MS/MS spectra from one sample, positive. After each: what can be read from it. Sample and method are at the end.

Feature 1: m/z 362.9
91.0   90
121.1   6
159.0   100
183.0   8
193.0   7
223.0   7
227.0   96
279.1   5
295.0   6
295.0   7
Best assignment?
Likely salt cluster ion: C2H9O10SNa6+. It comes off at 7.3 min.

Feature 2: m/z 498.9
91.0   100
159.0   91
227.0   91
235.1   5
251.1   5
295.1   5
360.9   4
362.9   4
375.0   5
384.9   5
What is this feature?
Likely salt cluster ion: C7H3O10F6Na6+. It comes off at 7.4 min.

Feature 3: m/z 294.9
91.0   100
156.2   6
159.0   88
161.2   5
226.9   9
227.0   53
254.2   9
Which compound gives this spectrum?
Likely inorganic or metal-containing ion. It comes off at 7.4 min.

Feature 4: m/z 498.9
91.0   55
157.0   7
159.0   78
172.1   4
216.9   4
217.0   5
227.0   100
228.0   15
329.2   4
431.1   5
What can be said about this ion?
Likely salt cluster ion: C7H3O10F6Na6+. It comes off at 7.5 min.

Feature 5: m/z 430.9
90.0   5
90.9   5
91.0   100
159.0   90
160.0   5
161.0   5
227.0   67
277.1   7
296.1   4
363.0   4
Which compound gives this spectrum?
Likely inorganic or metal-containing ion. It comes off at 7.5 min.

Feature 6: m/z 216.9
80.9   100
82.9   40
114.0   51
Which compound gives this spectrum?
Likely salt cluster ion: C2O2ClF3Na3+. A better scan would help confirm this. It comes off at 7.5 min.

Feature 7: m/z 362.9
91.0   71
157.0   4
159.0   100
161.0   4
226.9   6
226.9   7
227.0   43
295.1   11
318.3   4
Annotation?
Likely inorganic or metal-containing ion. It comes off at 7.5 min.

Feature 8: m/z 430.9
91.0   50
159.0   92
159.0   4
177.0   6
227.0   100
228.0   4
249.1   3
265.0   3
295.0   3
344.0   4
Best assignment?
Likely inorganic or metal-containing ion. It comes off at 7.5 min.

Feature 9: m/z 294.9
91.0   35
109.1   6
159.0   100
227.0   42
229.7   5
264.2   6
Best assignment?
Likely salt cluster ion: C4O4F6Na3+. It comes off at 7.6 min.

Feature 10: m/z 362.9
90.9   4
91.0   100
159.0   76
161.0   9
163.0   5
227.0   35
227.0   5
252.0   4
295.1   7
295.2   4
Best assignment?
Likely salt cluster ion: C2H9O10SNa6+. It comes off at 7.6 min.

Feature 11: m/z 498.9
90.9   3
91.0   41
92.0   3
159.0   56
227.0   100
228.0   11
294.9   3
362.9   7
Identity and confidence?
Likely inorganic or metal-containing ion. It comes off at 7.6 min.

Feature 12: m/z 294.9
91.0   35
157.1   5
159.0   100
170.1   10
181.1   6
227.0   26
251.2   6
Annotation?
Likely salt cluster ion: C4O4F6Na3+. It comes off at 7.6 min.

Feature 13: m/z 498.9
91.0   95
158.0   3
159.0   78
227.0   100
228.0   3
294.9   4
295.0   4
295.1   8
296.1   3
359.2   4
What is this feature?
Likely salt cluster ion: C7H3O10F6Na6+. It comes off at 7.6 min.

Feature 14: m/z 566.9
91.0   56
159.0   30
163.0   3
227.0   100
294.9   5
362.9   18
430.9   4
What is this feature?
Likely inorganic or metal-containing ion. It comes off at 7.7 min.

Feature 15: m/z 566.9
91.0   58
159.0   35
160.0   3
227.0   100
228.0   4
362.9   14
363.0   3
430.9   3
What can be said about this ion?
Likely inorganic or metal-containing ion. It comes off at 7.7 min.

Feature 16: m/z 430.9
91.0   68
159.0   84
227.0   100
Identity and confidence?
Likely inorganic or metal-containing ion. It comes off at 7.7 min.

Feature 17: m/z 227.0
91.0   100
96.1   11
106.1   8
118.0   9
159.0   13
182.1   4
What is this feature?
Likely inorganic or metal-containing ion. It comes off at 7.7 min.

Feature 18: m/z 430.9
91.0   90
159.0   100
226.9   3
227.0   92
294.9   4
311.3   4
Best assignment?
Likely inorganic or metal-containing ion. It comes off at 7.7 min.

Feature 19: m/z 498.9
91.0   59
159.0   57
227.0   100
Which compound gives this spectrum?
Likely salt cluster ion: C7H3O10F6Na6+. It comes off at 7.8 min.

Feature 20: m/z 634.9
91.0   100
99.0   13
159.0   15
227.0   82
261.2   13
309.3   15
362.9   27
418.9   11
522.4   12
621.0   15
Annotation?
Likely inorganic or metal-containing ion. A better scan would help confirm this. It comes off at 7.8 min.

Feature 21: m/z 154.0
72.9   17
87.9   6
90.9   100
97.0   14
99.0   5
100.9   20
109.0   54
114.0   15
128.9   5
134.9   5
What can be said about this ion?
Likely inorganic or metal-containing ion. It comes off at 8.0 min.

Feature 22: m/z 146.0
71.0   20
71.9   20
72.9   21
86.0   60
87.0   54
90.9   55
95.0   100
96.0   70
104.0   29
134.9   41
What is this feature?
Likely inorganic or metal-containing ion. A better scan would help confirm this. It comes off at 8.0 min.

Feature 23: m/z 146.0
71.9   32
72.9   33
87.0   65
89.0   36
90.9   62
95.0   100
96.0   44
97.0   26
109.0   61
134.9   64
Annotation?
Likely inorganic or metal-containing ion. A better scan would help confirm this. It comes off at 8.2 min.

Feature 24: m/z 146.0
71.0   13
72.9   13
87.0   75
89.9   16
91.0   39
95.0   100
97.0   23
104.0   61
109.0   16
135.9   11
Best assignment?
Likely inorganic or metal-containing ion. A better scan would help confirm this. It comes off at 8.2 min.

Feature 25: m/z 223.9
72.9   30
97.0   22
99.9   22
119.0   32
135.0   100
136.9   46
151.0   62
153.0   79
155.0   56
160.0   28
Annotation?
Likely inorganic or metal-containing ion. A better scan would help confirm this. It comes off at 8.3 min.

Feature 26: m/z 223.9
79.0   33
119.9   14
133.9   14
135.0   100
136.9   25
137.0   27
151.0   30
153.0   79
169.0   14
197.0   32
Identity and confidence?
Likely inorganic or metal-containing ion. A better scan would help confirm this. It comes off at 8.3 min.

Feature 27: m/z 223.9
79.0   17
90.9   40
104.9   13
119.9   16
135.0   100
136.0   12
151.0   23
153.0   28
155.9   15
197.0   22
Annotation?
Likely inorganic or metal-containing ion. A better scan would help confirm this. It comes off at 8.3 min.

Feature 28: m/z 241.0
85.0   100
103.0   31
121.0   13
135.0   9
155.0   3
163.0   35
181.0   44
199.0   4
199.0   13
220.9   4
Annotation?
Likely inorganic or metal-containing ion. It comes off at 8.4 min.

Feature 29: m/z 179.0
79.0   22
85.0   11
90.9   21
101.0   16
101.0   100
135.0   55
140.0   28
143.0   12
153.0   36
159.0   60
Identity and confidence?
Likely inorganic or metal-containing ion. A better scan would help confirm this. It comes off at 8.4 min.

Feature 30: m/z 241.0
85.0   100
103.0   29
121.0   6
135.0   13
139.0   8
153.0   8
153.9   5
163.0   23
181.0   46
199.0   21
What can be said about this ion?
Likely inorganic or metal-containing ion. It comes off at 8.4 min.

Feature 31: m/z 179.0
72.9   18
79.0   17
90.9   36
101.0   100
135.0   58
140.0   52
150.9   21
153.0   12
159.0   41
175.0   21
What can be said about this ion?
The ion is C4H12NaO2S2+. This ion alone may not settle the call. It comes off at 8.4 min.

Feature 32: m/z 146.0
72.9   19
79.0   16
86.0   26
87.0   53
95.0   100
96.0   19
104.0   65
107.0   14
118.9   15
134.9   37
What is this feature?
Likely inorganic or metal-containing ion. A better scan would help confirm this. It comes off at 8.5 min.

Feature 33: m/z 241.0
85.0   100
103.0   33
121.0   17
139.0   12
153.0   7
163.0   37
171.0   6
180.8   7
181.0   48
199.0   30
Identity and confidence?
Likely inorganic or metal-containing ion. It comes off at 8.5 min.

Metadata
MS platform: Maxis II HD Bruker q-TOF
Preparation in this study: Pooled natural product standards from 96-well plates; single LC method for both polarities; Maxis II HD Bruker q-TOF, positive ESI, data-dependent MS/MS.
Run type: standard
Study: NIH NPAC ACONN Natural Products 2179 Standards analyzed by untargeted LC-MS/MS in positive ion mode part 2
